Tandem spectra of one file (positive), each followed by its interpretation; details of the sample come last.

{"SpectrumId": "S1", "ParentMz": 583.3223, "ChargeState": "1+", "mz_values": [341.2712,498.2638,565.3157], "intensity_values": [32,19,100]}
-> Tentative composition C32H48NaO8+. Confidence 0.64. It comes off at 1122 s.
Peak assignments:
- m/z 565.3157 C32H46NaO7+

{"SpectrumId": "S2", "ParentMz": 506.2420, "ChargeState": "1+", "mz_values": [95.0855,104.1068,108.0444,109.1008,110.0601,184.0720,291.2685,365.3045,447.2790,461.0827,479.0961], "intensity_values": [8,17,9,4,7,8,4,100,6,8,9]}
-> Fragments with one fitting formula: 110.0601 C6H8NO+, 108.0444 C6H6NO+, 104.1068 C5H14NO+, 95.0855 C7H11+. Commonly read as 104.1068 (choline), though other structures fit. It comes off at 1208 s.

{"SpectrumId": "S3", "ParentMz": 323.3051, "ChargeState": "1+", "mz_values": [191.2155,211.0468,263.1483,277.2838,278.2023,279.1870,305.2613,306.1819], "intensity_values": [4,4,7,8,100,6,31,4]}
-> Tentative composition C20H39N2O+. A better scan would help confirm this. Much of the strong signal is not assigned to this ion. It comes off at 1168 s.

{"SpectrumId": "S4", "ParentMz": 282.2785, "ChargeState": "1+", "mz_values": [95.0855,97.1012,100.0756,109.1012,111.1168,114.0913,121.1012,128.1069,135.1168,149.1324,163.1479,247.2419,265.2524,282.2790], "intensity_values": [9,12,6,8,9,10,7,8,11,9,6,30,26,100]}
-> Tentatively the lipid FA 18:1 amide (C18H35NO, [M+H]+). Confidence 0.53. It comes off at 1189 s.
Peak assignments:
- m/z 95.0855 C7H11+
- m/z 97.1012 C7H13+
- m/z 100.0756 C5H10NO+
- m/z 109.1012 C8H13+
- m/z 111.1168 C8H15+
- m/z 114.0913 C6H12NO+
- m/z 121.1012 C9H13+
- m/z 128.1069 C7H14NO+
- m/z 135.1168 C10H15+
- m/z 149.1324 C11H17+
- m/z 247.2419 C18H31+
- m/z 265.2524 C18H33O+
- m/z 282.2790 precursor

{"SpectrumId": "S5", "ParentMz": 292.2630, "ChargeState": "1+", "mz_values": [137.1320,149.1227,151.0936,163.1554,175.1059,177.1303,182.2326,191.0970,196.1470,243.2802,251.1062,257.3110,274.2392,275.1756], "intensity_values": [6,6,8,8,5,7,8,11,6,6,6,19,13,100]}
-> Tentative composition C19H34NO+. A better scan would help confirm this. Much of the strong signal is not assigned to this ion. It comes off at 1225 s.

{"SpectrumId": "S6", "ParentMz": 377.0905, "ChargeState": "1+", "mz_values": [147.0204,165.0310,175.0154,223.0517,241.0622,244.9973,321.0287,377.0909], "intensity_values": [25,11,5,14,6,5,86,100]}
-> Likely metal adduct ion. Confidence 0.66. It comes off at 1206 s.

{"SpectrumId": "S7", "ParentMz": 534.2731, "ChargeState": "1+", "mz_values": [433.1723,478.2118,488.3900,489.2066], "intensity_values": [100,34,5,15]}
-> Tentative composition C34H36N3O3+. A better scan would help confirm this. Much of the strong signal is not assigned to this ion. It comes off at 1199 s.

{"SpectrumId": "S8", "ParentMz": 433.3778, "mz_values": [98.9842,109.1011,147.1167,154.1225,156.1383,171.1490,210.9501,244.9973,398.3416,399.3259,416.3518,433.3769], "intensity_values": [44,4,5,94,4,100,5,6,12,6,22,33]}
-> Tentative composition C27H49N2O2+. Confidence 0.89. It comes off at 1185 s.
Peak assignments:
- m/z 109.1011 C8H13+
- m/z 147.1167 C11H15+
- m/z 154.1225 C9H16NO+
- m/z 156.1383 C9H18NO+
- m/z 171.1490 C9H19N2O+
- m/z 398.3416 C27H44NO+
- m/z 416.3518 C27H46NO2+
- m/z 433.3769 precursor

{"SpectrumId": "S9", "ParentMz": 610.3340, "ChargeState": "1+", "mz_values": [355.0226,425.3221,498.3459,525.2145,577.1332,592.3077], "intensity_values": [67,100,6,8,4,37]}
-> Likely siloxane background ion. A better scan would help confirm this. Confidence 0.93. It comes off at 1172 s.

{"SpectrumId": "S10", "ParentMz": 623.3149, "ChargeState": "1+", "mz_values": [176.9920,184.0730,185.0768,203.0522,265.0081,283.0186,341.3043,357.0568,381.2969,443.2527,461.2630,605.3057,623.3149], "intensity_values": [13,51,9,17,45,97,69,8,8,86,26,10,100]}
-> Ranked ion formulas (unconfirmed): C27H53NaO12P+ (score 0.78, explains 94%). If right, neutral C27H53O12P, [M+Na]+. Under C27H53NaO12P+: assigned ions: 605.3057 C27H51NaO11P+, 461.2630 C21H43NaO7P+, 443.2527 C21H41NaO6P+, 381.2969 C21H42NaO4+, 341.3043 C21H41O3+, 283.0186 C6H13NaO9P+, 265.0081 C6H11NaO8P+, 203.0522 C6H12NaO6+, 176.9920 C3H7NaO5P+. Precursor loses C6H10O5 to 461.2630, C6H12O6 to 443.2527. It comes off at 1173 s.

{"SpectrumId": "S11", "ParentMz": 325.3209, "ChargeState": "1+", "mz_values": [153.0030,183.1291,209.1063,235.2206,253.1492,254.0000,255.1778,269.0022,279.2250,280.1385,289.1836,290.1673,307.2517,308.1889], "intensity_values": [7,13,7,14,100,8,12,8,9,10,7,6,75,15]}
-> Tentative composition C20H41N2O+. A better scan would help confirm this. Much of the strong signal is not assigned to this ion. It comes off at 1161 s.

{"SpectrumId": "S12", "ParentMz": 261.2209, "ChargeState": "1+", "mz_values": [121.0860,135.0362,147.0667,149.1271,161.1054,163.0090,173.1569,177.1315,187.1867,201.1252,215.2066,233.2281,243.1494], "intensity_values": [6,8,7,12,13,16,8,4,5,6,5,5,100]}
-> The ion is C18H29O+. A better scan would help confirm this. Much of the strong signal is not assigned to this ion. It comes off at 1126 s.

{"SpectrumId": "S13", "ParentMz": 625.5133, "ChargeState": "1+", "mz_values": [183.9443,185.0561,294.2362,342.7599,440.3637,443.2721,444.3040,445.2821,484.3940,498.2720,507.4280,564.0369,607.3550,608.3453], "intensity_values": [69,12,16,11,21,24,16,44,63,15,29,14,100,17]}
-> Tentative composition C36H69N2O6+. This ion alone may not settle the call. Much of the strong signal is not assigned to this ion. It comes off at 1114 s.

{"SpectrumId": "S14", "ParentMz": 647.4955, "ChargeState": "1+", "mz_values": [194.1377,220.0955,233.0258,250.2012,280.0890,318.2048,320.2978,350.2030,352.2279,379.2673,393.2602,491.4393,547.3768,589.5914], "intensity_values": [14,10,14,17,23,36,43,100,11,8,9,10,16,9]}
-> Tentative composition C36H68N2NaO6+. A better scan would help confirm this. It comes off at 1113 s.

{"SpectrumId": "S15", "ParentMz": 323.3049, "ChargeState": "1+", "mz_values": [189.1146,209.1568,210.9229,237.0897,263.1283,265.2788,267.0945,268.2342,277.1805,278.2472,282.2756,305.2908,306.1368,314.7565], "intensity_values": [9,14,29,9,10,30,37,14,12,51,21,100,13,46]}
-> Tentative composition C20H39N2O+. It comes off at 1101 s.

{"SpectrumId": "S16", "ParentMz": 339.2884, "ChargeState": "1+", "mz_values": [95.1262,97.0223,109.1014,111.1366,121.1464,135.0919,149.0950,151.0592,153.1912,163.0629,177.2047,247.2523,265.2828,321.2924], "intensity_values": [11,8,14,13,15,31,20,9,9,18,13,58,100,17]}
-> The ion is C21H39O3+. A better scan would help confirm this. Much of the strong signal is not assigned to this ion. It comes off at 1137 s.

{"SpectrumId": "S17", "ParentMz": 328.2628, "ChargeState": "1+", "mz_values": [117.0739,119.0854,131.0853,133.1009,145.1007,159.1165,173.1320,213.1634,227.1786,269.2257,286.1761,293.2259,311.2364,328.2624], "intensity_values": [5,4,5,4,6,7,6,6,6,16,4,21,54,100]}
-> Tentative composition C22H34NO+. Confidence 0.80. It comes off at 1227 s.
Peak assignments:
- m/z 119.0854 C9H11+
- m/z 131.0853 C10H11+
- m/z 133.1009 C10H13+
- m/z 145.1007 C11H13+
- m/z 159.1165 C12H15+
- m/z 173.1320 C13H17+
- m/z 213.1634 C16H21+
- m/z 227.1786 C17H23+
- m/z 269.2257 C20H29+
- m/z 293.2259 C22H29+
- m/z 311.2364 C22H31O+
- m/z 328.2624 precursor

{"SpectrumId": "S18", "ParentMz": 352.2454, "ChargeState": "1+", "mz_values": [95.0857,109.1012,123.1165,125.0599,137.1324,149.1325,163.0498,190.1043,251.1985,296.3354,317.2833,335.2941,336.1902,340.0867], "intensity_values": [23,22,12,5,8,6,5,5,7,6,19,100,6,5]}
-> Fragments with one fitting formula: 149.1325 C11H17+, 137.1324 C10H17+, 125.0599 C7H9O2+, 123.1165 C9H15+, 109.1012 C8H13+, 95.0857 C7H11+. It comes off at 1120 s.

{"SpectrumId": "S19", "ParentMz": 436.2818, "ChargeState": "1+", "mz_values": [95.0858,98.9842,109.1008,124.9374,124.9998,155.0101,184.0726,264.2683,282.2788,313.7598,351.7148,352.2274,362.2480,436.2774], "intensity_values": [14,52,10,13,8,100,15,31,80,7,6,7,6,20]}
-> Tentatively the lipid LPE O-16:2 (C21H42NO6P, [M+H]+). Confidence 0.65. It comes off at 1128 s.
Peak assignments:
- m/z 95.0858 C7H11+
- m/z 98.9842 H4O4P+
- m/z 109.1008 C8H13+
- m/z 124.9998 C2H6O4P+
- m/z 155.0101 C3H8O5P+
- m/z 184.0726 C5H15NO4P+
- m/z 264.2683 C18H34N+
- m/z 282.2788 C18H36NO+
- m/z 436.2774 precursor

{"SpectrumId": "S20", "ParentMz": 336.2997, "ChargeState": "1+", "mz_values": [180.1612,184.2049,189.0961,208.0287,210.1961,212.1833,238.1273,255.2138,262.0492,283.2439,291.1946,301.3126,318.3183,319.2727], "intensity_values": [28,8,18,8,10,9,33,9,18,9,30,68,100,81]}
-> Tentative composition C20H38N3O+. Much of the strong signal is not assigned to this ion. It comes off at 1181 s.

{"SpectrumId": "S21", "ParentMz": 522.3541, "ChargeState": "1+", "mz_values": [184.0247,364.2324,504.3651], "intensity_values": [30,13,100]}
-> Tentative composition C26H53NO7P+. Much of the strong signal is not assigned to this ion. It comes off at 1191 s.

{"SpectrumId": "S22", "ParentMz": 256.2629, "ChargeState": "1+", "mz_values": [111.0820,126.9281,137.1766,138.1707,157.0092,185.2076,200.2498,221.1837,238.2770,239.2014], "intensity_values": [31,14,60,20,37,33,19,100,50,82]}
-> Tentative composition C16H34NO+. It comes off at 1112 s.

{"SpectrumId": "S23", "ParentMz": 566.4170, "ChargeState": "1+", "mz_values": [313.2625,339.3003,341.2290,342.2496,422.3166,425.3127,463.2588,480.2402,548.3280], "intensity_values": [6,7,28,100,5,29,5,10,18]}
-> The ion is C29H61NO7P+. A better scan would help confirm this. It comes off at 1178 s.

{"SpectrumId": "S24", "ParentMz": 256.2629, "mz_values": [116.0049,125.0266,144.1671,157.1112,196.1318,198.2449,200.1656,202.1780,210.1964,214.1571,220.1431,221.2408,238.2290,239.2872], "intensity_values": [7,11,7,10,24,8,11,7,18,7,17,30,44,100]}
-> Tentative composition C16H34NO+. Much of the strong signal is not assigned to this ion. It comes off at 1188 s.

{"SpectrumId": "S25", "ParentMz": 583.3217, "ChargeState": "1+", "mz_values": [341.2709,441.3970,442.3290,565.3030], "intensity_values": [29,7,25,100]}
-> Tentative composition C27H52O11P+. A better scan would help confirm this. It comes off at 1184 s.

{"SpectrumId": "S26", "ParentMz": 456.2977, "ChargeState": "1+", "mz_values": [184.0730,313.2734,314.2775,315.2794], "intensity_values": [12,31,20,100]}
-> Ranked ion formulas (unconfirmed): C21H48NO5P2+ (score 0.12, explains 66%). Precursor loses C2H8NO4P to 315.2794. It comes off at 1129 s.

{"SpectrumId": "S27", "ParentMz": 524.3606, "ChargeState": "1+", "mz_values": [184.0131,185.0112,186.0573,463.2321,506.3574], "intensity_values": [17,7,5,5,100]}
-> Tentative composition C26H53NO7P+. The selected precursor is its M+2 isotope peak. It comes off at 1141 s.

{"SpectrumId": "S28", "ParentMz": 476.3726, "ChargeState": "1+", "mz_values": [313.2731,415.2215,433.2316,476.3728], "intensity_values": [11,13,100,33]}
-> Tentative composition C29H50NO4+. Much of the strong signal is not assigned to this ion. It comes off at 1115 s.

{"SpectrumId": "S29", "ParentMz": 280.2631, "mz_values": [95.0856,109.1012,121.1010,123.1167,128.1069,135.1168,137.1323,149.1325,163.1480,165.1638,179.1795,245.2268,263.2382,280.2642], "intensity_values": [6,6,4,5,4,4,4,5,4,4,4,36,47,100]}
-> The ion is C18H34NO+. Likely class: Fatty Acyls. Confidence 1.00. It comes off at 1102 s.
Peak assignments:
- m/z 95.0856 C7H11+
- m/z 109.1012 C8H13+
- m/z 121.1010 C9H13+
- m/z 123.1167 C9H15+
- m/z 128.1069 C7H14NO+
- m/z 135.1168 C10H15+
- m/z 137.1323 C10H17+
- m/z 149.1325 C11H17+
- m/z 163.1480 C12H19+
- m/z 165.1638 C12H21+
- m/z 179.1795 C13H23+
- m/z 245.2268 C18H29+
- m/z 280.2642 precursor

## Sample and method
Sample origin: Mus musculus
Mass spectrometer: LTQ Orbitrap Velos
Study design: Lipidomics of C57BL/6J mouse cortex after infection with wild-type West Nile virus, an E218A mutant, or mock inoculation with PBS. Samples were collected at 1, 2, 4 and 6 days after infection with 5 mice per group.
Strain: C57BL/6J
Extract: MPLEx chloroform/methanol, lipid phase
Material: brain cortex
Method: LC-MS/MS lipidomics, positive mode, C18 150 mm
Treatment: wild-type West Nile virus
Time: 2 days
Project: Mouse cortex lipidome response to West Nile Virus
Repository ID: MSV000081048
